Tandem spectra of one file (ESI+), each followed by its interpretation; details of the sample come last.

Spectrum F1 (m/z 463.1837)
| 70.065 | 278 | (C4H8N+)
| 72.081 | 238 | (C4H10N+)
| 84.045 | 104 | (C4H6NO+)
| 84.081 | 54 | (C5H10N+)
| 86.097 | 704 | (C5H12N+)
| 104.053 | 45 |
| 110.071 | 53 |
| 120.081 | 274 | (C8H10N+)
| 126.022 | 88 |
| 136.075 | 41 | (C8H10NO+)
| 143.119 | 40 | (C7H15N2O+)
| 150.058 | 103 |
| 159.092 | 36 | (C10H11N2+)
| 463.185 | 1000 | (precursor)
ID: Tentatively Diferuloyl putrescine, COc1cc(C=CC(=O)NCCCCNC(=O)C=Cc2ccc(O)c(OC)c2)ccc1O (C24H28N2O6, [M+Na]+). Likely class: Cinnamic acids and derivatives. Retention time: 3.6 min.
Possible structures for C24H28N2O6 [M+Na]+ (probability): 65% Diferuloyl putrescine, COc1cc(C=CC(=O)NCCCCNC(=O)C=Cc2ccc(O)c(OC)c2)ccc1O | 5% COc1ccc(C=CC(=O)NCCCCNC(=O)C=Cc2ccc(OC)c(O)c2)cc1O | 30% other

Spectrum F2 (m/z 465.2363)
| 70.066 | 129 | (C4H8N+)
| 72.081 | 138 | (C4H10N+)
| 84.045 | 47 | (C4H6NO+)
| 84.081 | 71 | (C5H10N+)
| 86.097 | 323 | (C5H12N+)
| 88.040 | 13 | (C3H6NO2+)
| 102.055 | 25 | (C4H8NO2+)
| 110.071 | 66 |
| 120.081 | 128 | (C8H10N+)
| 129.102 | 44 | (C6H13N2O+)
| 136.076 | 52 | (C8H10NO+)
| 207.113 | 44 | (C11H15N2O2+)
| 235.108 | 20 | (C12H15N2O3+)
| 465.236 | 1000 | (precursor)
ID: Tentative composition C25H34N2NaO5+. Another ion of the same compound would help confirm this. Retention time: 3.3 min.

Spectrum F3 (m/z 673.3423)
| 70.065 | 612 | (C4H8N+)
| 72.081 | 405 | (C4H10N+)
| 84.044 | 159 | (C4H6NO+)
| 84.081 | 198 | (C5H10N+)
| 86.097 | 951 | (C5H12N+)
| 120.081 | 269 | (C8H10N+)
| 129.102 | 182 | (C6H13N2O+)
| 138.053 | 204 | (C5H9NNaO2+)
| 304.115 | 199 |
| 319.163 | 272 |
| 414.237 | 235 | (C21H33N3NaO4+)
| 511.290 | 404 | (C26H40N4NaO5+)
| 553.302 | 420 |
| 673.343 | 1000 | (precursor)
ID: Tentative composition C32H50N4NaO10+. Retention time: 3.4 min.

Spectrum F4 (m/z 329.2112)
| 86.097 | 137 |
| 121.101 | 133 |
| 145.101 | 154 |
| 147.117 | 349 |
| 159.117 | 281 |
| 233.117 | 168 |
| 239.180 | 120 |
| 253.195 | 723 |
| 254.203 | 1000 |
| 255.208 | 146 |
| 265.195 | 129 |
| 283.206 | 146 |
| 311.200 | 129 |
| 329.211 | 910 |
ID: Neutral losses: H2O to 311.200, CH2O2 to 283.206, CH2O2 + H2O to 265.195. Low-mass fragments fit 159.117 C12H15+, 147.117 C11H15+, 145.101 C11H13+, 121.101 C9H13+, 86.097 C5H12N+. No formula scored well. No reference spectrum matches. Retention time: 3.5 min.

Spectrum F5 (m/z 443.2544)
| 70.065 | 147 | (C4H8N+)
| 72.081 | 194 | (C4H10N+)
| 84.081 | 93 | (C5H10N+)
| 86.097 | 581 | (C5H12N+)
| 107.049 | 200 | (C7H7O+)
| 120.081 | 157 | (C8H10N+)
| 129.102 | 69 | (C6H13N2O+)
| 130.123 | 537 | (C7H16NO+)
| 136.076 | 84 | (C8H10NO+)
| 206.118 | 1000 | (C12H16NO2+)
| 277.191 | 246 | (C16H25N2O2+)
| 278.174 | 208 | (C16H24NO3+)
| 295.202 | 295 | (C16H27N2O3+)
| 443.254 | 154 | (precursor)
ID: C25H35N2O5+; most likely C25H34N2O5 as [M+H]+. No structure assigned. A better scan would help confirm this. Retention time: 3.3 min.
Possible structures for C25H34N2O5 [M+H]+ (probability): 13% O=C(CCc1ccc(O)cc1)NCCCN(CCCCO)C(=O)CCc1ccc(O)cc1 (in silico) | 87% other

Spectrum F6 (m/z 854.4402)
| 70.065 | 845 | (C4H8N+)
| 72.081 | 451 | (C4H10N+)
| 84.044 | 275 | (C4H6NO+)
| 84.081 | 307 | (C5H10N+)
| 86.097 | 1000 | (C5H12N+)
| 101.071 | 250 | (C4H9N2O+)
| 102.056 | 79 | (C4H8NO2+)
| 110.071 | 206 | (C5H8N3+)
| 114.055 | 82 | (C5H8NO2+)
| 120.081 | 360 | (C8H10N+)
| 129.102 | 206 | (C6H13N2O+)
| 136.076 | 261 | (C8H10NO+)
| 157.134 | 76 | (C8H17N2O+)
| 242.115 | 246 |
ID: Tentative composition C39H61N9NaO11+. Another ion of the same compound would help confirm this. Retention time: 3.4 min.

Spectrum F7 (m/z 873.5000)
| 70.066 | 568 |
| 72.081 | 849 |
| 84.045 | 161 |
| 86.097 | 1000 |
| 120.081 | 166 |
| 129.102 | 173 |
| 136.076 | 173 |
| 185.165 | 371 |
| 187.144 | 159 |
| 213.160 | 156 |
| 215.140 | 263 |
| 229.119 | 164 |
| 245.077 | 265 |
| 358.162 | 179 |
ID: Low-mass fragments fit 136.076 C8H10NO+, 129.102 C6H13N2O+, 120.081 C8H10N+, 86.097 C5H12N+, 84.045 C4H6NO+, 72.081 C4H10N+, 70.066 C4H8N+. No formula scored well. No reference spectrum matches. Retention time: 3.4 min.

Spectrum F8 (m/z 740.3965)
| 70.066 | 809 | (C4H8N+)
| 72.081 | 441 | (C4H10N+)
| 84.045 | 187 | (C4H6NO+)
| 84.081 | 252 | (C5H10N+)
| 86.097 | 1000 | (C5H12N+)
| 102.055 | 121 | (C4H8NO2+)
| 104.053 | 119 |
| 110.071 | 241 | (C5H8N3+)
| 120.081 | 662 | (C8H10N+)
| 129.102 | 333 | (C6H13N2O+)
| 136.076 | 279 | (C8H10NO+)
| 171.077 | 107 |
| 173.129 | 91 | (C8H17N2O2+)
| 740.400 | 255 | (precursor)
ID: Tentative composition C35H55N7NaO9+. Another ion of the same compound would help confirm this. Retention time: 3.3 min.

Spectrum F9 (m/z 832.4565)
| 70.065 | 971 | (C4H8N+)
| 72.081 | 308 | (C4H10N+)
| 84.045 | 188 | (C4H6NO+)
| 84.081 | 171 | (C5H10N+)
| 86.097 | 1000 | (C5H12N+)
| 101.071 | 286 | (C4H9N2O+)
| 110.071 | 211 | (C5H8N3+)
| 120.081 | 324 | (C8H10N+)
| 129.103 | 216 | (C6H13N2O+)
| 136.076 | 250 | (C8H10NO+)
| 183.149 | 467 | (C10H19N2O+)
| 200.140 | 217 | (C9H18N3O2+)
| 211.144 | 233 | (C11H19N2O2+)
| 339.204 | 103 |
ID: C39H62N9O11+; most likely C39H61N9O11 as [M+H]+. No structure assigned. Likely class: Polypeptides. A better scan would help confirm this. Retention time: 3.4 min.

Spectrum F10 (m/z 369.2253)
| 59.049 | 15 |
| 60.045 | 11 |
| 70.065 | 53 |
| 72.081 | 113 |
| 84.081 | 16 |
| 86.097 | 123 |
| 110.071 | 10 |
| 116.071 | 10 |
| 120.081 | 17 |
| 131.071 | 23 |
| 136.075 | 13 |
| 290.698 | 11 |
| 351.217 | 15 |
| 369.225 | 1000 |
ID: Low-mass fragments fit 131.071 C6H11O3+, 120.081 C8H10N+, 116.071 C5H10NO2+, 110.071 C5H8N3+, 86.097 C5H12N+, 84.081 C5H10N+, 72.081 C4H10N+, 70.065 C4H8N+, 60.045 C2H6NO+, 59.049 C3H7O+. No formula scored well. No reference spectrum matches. Retention time: 3.4 min.

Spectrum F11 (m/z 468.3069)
| 55.055 | 40 | (C4H7+)
| 70.065 | 92 | (C4H8N+)
| 72.081 | 324 | (C4H10N+)
| 84.045 | 35 |
| 84.081 | 60 | (C5H10N+)
| 86.097 | 405 | (C5H12N+)
| 95.060 | 38 |
| 102.055 | 33 |
| 110.071 | 749 | (C5H8N3+)
| 120.081 | 155 | (C8H10N+)
| 129.102 | 63 | (C6H13N2O+)
| 132.102 | 48 | (C6H14NO2+)
| 156.077 | 1000 | (C6H10N3O2+)
| 468.307 | 361 | (precursor)
ID: Tentative composition C24H42N3O6+. A better scan would help confirm this. Retention time: 3.6 min.

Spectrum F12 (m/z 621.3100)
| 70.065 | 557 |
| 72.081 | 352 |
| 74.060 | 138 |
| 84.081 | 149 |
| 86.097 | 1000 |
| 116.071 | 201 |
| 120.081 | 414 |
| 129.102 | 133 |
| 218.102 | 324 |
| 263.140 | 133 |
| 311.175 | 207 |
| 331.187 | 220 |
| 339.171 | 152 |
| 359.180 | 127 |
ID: Low-mass fragments fit 129.102 C6H13N2O+, 120.081 C8H10N+, 116.071 C5H10NO2+, 86.097 C5H12N+, 84.081 C5H10N+, 74.060 C3H8NO+, 72.081 C4H10N+, 70.065 C4H8N+. No formula scored well. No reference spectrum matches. Retention time: 3.5 min.

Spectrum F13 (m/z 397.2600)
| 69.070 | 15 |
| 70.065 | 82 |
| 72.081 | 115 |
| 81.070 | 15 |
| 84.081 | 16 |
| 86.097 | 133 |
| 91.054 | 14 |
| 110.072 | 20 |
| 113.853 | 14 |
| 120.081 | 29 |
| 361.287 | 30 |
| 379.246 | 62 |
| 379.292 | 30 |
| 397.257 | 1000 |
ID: Ranked ion formulas (unconfirmed): C23H33N4O2+ 0.82. If right, neutral C23H32N4O2, [M+H]+. Under C23H33N4O2+: fragments: 120.081 C8H10N+, 110.072 C5H8N3+, 91.054 C7H7+, 86.097 C5H12N+, 84.081 C5H10N+, 81.070 C6H9+, 72.081 C4H10N+, 70.065 C4H8N+, 69.070 C5H9+. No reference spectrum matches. Retention time: 3.6 min.

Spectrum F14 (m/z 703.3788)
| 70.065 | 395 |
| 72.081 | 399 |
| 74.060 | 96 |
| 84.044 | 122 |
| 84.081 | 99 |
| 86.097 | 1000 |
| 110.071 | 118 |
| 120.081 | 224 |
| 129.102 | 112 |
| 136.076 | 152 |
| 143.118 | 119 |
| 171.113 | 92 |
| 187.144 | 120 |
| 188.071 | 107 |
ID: Low-mass fragments fit 171.113 C8H15N2O2+, 143.118 C7H15N2O+, 136.076 C8H10NO+, 129.102 C6H13N2O+, 120.081 C8H10N+, 110.071 C5H8N3+, 86.097 C5H12N+, 84.081 C5H10N+, 84.044 C4H6NO+, 74.060 C3H8NO+, 72.081 C4H10N+, 70.065 C4H8N+. No formula scored well. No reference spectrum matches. Retention time: 3.3 min.

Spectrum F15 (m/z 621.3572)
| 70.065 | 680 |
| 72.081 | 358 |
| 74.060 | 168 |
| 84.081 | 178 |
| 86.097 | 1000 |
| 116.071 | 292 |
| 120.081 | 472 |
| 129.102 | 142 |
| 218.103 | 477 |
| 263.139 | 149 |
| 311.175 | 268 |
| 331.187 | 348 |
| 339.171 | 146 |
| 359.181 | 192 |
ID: Low-mass fragments fit 129.102 C6H13N2O+, 120.081 C8H10N+, 116.071 C5H10NO2+, 86.097 C5H12N+, 84.081 C5H10N+, 74.060 C3H8NO+, 72.081 C4H10N+, 70.065 C4H8N+. Ranked ion formulas (unconfirmed): C29H53N2O12+ 0.09. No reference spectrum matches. Retention time: 3.5 min.

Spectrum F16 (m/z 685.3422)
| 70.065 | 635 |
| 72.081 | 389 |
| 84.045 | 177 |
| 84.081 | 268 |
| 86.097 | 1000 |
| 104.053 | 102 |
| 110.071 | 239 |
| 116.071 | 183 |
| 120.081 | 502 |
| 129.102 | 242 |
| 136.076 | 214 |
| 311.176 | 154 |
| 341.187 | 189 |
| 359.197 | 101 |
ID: Low-mass fragments fit 136.076 C8H10NO+, 129.102 C6H13N2O+, 120.081 C8H10N+, 116.071 C5H10NO2+, 110.071 C5H8N3+, 86.097 C5H12N+, 84.081 C5H10N+, 84.045 C4H6NO+, 72.081 C4H10N+, 70.065 C4H8N+. No formula scored well. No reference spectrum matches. Retention time: 3.5 min.

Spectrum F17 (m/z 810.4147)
| 70.065 | 455 | (C4H8N+)
| 72.081 | 1000 | (C4H10N+)
| 86.097 | 717 | (C5H12N+)
| 104.053 | 187 |
| 110.072 | 112 | (C5H8N3+)
| 120.081 | 172 | (C8H10N+)
| 129.102 | 128 | (C6H13N2O+)
| 136.076 | 130 | (C8H10NO+)
| 171.149 | 409 | (C9H19N2O+)
| 199.144 | 309 | (C10H19N2O2+)
| 201.124 | 282 | (C9H17N2O3+)
| 203.085 | 111 |
| 229.119 | 219 | (C10H17N2O4+)
| 314.171 | 536 |
ID: Tentative composition C37H57N9NaO10+. Another ion of the same compound would help confirm this. Retention time: 3.3 min.

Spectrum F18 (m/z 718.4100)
| 70.065 | 700 | (C4H8N+)
| 72.081 | 405 | (C4H10N+)
| 84.045 | 154 | (C4H6NO+)
| 84.081 | 142 | (C5H10N+)
| 86.097 | 1000 | (C5H12N+)
| 120.081 | 411 | (C8H10N+)
| 129.102 | 115 | (C6H13N2O+)
| 157.097 | 116 | (C7H13N2O2+)
| 167.082 | 360 | (C8H11N2O2+)
| 185.092 | 355 | (C8H13N2O3+)
| 219.150 | 130 | (C13H19N2O+)
| 280.165 | 227 | (C14H22N3O3+)
| 298.176 | 210 | (C14H24N3O4+)
| 472.276 | 146 | (C21H38N5O7+)
ID: C35H56N7O9+; most likely C35H55N7O9 as [M+H]+. No structure assigned. Retention time: 3.3 min.

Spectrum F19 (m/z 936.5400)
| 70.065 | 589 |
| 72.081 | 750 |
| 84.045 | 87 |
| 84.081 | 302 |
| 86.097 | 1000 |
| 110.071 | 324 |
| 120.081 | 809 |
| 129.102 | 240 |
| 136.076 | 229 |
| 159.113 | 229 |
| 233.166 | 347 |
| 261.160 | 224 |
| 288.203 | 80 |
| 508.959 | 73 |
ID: Low-mass fragments fit 136.076 C8H10NO+, 129.102 C6H13N2O+, 120.081 C8H10N+, 110.071 C5H8N3+, 86.097 C5H12N+, 84.081 C5H10N+, 84.045 C4H6NO+, 72.081 C4H10N+, 70.065 C4H8N+. No formula scored well. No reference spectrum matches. Retention time: 3.6 min.

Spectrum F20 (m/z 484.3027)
| 70.065 | 316 | (C4H8N+)
| 72.081 | 240 | (C4H10N+)
| 84.045 | 107 | (C4H6NO+)
| 84.081 | 159 | (C5H10N+)
| 86.097 | 708 | (C5H12N+)
| 110.071 | 630 | (C5H8N3+)
| 112.087 | 67 | (C5H10N3+)
| 120.081 | 374 | (C8H10N+)
| 129.102 | 108 | (C6H13N2O+)
| 136.076 | 70 | (C8H10NO+)
| 143.118 | 64 | (C7H15N2O+)
| 156.077 | 329 | (C6H10N3O2+)
| 438.297 | 194 | (C23H40N3O5+ (loss of CH2O2))
| 484.302 | 1000 | (precursor)
ID: C24H42N3O7+; most likely C24H41N3O7 as [M+H]+. No structure assigned. A better scan would help confirm this. Retention time: 3.4 min.

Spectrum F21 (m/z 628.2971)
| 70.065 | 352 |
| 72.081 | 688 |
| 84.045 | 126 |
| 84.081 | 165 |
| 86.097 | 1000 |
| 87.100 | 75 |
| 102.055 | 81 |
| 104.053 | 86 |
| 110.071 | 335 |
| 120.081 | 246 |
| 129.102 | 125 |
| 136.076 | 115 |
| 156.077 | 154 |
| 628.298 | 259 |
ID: Low-mass fragments fit 156.077 C6H10N3O2+, 136.076 C8H10NO+, 129.102 C6H13N2O+, 120.081 C8H10N+, 110.071 C5H8N3+, 102.055 C4H8NO2+, 86.097 C5H12N+, 84.081 C5H10N+, 84.045 C4H6NO+, 72.081 C4H10N+, 70.065 C4H8N+. Ranked ion formulas (unconfirmed): C31H42N5O9+ 0.08. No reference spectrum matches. Retention time: 3.6 min.

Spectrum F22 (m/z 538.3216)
| 70.066 | 513 | (C4H8N+)
| 72.081 | 330 | (C4H10N+)
| 84.045 | 152 | (C4H6NO+)
| 84.081 | 146 | (C5H10N+)
| 86.097 | 969 | (C5H12N+)
| 110.071 | 205 | (C5H8N3+)
| 116.071 | 142 | (C5H10NO2+)
| 120.081 | 266 | (C8H10N+)
| 129.103 | 119 | (C6H13N2O+)
| 278.183 | 214 |
| 324.190 | 271 | (C14H27N3NaO4+)
| 363.236 | 119 | (C17H32N4NaO3+)
| 425.238 | 590 | (C18H34N4NaO6+)
| 538.322 | 1000 | (precursor)
ID: C24H45N5NaO7+; most likely C24H45N5O7 as [M+Na]+. No structure assigned. Retention time: 3.5 min.

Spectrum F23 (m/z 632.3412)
| 70.065 | 155 | (C4H8N+)
| 72.081 | 372 | (C4H10N+)
| 84.081 | 96 | (C5H10N+)
| 86.097 | 1000 | (C5H12N+)
| 120.081 | 141 | (C8H10N+)
| 129.102 | 77 | (C6H13N2O+)
| 143.118 | 276 | (C7H15N2O+)
| 171.113 | 143 | (C8H15N2O2+)
| 188.071 | 254 | (C11H10NO2+)
| 205.097 | 193 | (C11H13N2O2+)
| 211.181 | 118 | (C12H23N2O+)
| 258.145 | 168 | (C11H20N3O4+)
| 329.182 | 106 | (C14H25N4O5+)
| 400.257 | 81 | (C18H34N5O5+)
ID: Tentative composition C30H46N7O8+. Retention time: 3.3 min.

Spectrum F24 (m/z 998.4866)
| 70.066 | 219 | (C4H8N+)
| 84.081 | 207 | (C5H10N+)
| 86.097 | 485 | (C5H12N+)
| 104.053 | 126 | (C4H10NS+)
| 129.102 | 273 | (C6H13N2O+)
| 130.086 | 189 | (C6H12NO2+)
| 136.076 | 588 | (C8H10NO+)
| 147.113 | 228 | (C6H15N2O2+)
| 159.092 | 159 | (C10H11N2+)
| 169.134 | 107 | (C9H17N2O+)
| 201.124 | 1000 | (C9H17N2O3+)
| 217.082 | 166 | (C8H13N2O5+)
| 229.118 | 324 |
| 251.103 | 111 |
ID: C44H72N9O15S+; most likely C44H71N9O15S as [M+H]+. No structure assigned. Likely class: Polypeptides. Retention time: 3.3 min.
Possible structures for C44H71N9O15S [M+H]+ (probability): 10% CSCCC(NC(=O)C(CC(C)C)NC(=O)C(Cc1ccc(O)cc1)NC(=O)C(CC(=O)O)NC(=O)C(NC(=O)C(CC(C)C)NC(=O)C(N)CC(=O)O)C(C)O)C(=O)NC(CCCCN)C(=O)O (in silico) | 90% other

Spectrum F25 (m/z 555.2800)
| 70.065 | 546 | (C4H8N+)
| 72.081 | 271 | (C4H10N+)
| 84.045 | 158 | (C4H6NO+)
| 84.081 | 174 | (C5H10N+)
| 86.097 | 1000 | (C5H12N+)
| 110.071 | 122 | (C5H8N3+)
| 120.081 | 399 | (C8H10N+)
| 129.102 | 176 | (C6H13N2O+)
| 136.039 | 134 | (C7H6NO2+)
| 136.076 | 106 | (C8H10NO+)
| 187.145 | 101 | (C9H19N2O2+)
| 215.139 | 89 | (C10H19N2O3+)
| 229.155 | 223 | (C11H21N2O3+)
| 233.166 | 98 | (C14H21N2O+)
ID: Tentative composition C29H39N4O7+. The call may need more than this one scan. Retention time: 3.4 min.

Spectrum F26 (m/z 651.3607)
| 86.097 | 630 | (C5H12N+)
| 116.071 | 530 | (C5H10NO2+)
| 212.128 | 429 | (C11H18NO3+)
| 228.102 | 259 | (C14H14NO2+)
| 229.155 | 303 | (C11H21N2O3+)
| 264.123 | 759 | (C14H18NO4+)
| 311.175 | 982 | (C19H23N2O2+)
| 339.171 | 396 | (C20H23N2O3+)
| 341.186 | 1000 | (C20H25N2O3+)
| 359.197 | 735 | (C20H27N2O4+)
| 369.181 | 485 | (C21H25N2O4+)
| 387.192 | 377 | (C21H27N2O5+)
| 452.255 | 252 | (C28H36O5+•)
| 482.265 | 297 | (C24H38N2O8+•)
ID: Tentative composition C32H51N4O10+. Retention time: 3.4 min.

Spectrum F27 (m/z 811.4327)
| 70.065 | 523 | (C4H8N+)
| 72.081 | 295 | (C4H10N+)
| 84.045 | 178 | (C4H6NO+)
| 84.081 | 326 | (C5H10N+)
| 86.097 | 1000 | (C5H12N+)
| 102.055 | 123 | (C4H8NO2+)
| 104.053 | 116 |
| 110.071 | 161 | (C5H8N3+)
| 120.081 | 210 | (C8H10N+)
| 129.102 | 279 | (C6H13N2O+)
| 130.086 | 142 | (C6H12NO2+)
| 136.076 | 353 | (C8H10NO+)
| 173.128 | 175 | (C8H17N2O2+)
| 811.432 | 175 | (precursor)
ID: C38H60N8NaO10+; most likely C38H60N8O10 as [M+Na]+. No structure assigned. Likely class: Polypeptides. Another ion of the same compound would help confirm this. Retention time: 3.5 min.

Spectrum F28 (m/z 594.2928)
| 70.065 | 674 | (C4H8N+)
| 72.081 | 600 | (C4H10N+)
| 84.045 | 133 | (C4H6NO+)
| 84.081 | 280 | (C5H10N+)
| 86.097 | 1000 | (C5H12N+)
| 110.071 | 179 | (C5H8N3+)
| 116.071 | 269 | (C5H10NO2+)
| 120.081 | 487 | (C8H10N+)
| 129.102 | 246 | (C6H13N2O+)
| 136.076 | 199 | (C8H10NO+)
| 143.118 | 109 | (C7H15N2O+)
| 173.129 | 89 | (C8H17N2O2+)
| 265.101 | 325 | (C21H13+)
| 293.095 | 263 | (C20H11N3+•)
ID: Tentative composition C31H40N5O7+. A better scan would help confirm this. Retention time: 3.6 min.
Possible structures for C31H39N5O7 [M+H]+ (probability): 6% CC(C)CC(N)C(=O)NC(Cc1ccccc1)C(=O)NC(CCC(=O)O)C(=O)NC(Cc1c[nH]c2ccccc12)C(=O)O (in silico) | 4% CCC(C)C(N)C(=O)NC(Cc1ccccc1)C(=O)NC(CCC(=O)O)C(=O)NC(Cc1c[nH]c2ccccc12)C(=O)O (in silico) | 90% other

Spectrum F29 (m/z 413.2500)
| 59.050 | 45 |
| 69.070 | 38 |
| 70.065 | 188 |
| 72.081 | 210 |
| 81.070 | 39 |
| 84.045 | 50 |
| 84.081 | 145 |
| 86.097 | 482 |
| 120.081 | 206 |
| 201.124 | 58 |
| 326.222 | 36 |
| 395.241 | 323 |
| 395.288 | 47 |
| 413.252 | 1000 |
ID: Low-mass fragments fit 120.081 C8H10N+, 86.097 C5H12N+, 84.081 C5H10N+, 84.045 C4H6NO+, 81.070 C6H9+, 72.081 C4H10N+, 70.065 C4H8N+, 69.070 C5H9+, 59.050 C3H7O+. No formula scored well. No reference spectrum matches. Retention time: 3.7 min.

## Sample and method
Organism: Mus musculus
MS platform: Q Exactive
Sample: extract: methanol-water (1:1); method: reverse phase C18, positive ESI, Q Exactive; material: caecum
Project: ABX 3D Mouse Plates 1-16
